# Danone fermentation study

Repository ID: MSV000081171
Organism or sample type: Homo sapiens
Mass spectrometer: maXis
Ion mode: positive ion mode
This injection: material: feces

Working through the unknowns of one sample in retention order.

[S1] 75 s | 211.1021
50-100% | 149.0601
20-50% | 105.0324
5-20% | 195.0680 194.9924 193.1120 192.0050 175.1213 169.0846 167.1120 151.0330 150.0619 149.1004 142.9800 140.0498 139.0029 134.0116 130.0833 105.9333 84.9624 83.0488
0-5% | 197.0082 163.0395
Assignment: No confident match or formula.

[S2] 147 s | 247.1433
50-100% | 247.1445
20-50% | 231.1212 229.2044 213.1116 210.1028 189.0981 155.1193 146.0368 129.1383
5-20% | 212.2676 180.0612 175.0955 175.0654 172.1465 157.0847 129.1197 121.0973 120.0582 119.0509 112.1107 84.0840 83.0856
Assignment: Small ions: 129.1383 C7H17N2+, 121.0973 C4H13N2O2+, 83.0856 C6H11+.

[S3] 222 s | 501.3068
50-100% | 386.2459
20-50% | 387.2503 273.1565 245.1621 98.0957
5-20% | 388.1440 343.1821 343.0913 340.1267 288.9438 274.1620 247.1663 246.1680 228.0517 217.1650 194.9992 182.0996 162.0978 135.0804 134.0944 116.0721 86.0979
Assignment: Small ions: 135.0804 C9H11O+, 98.0957 C6H12N+.
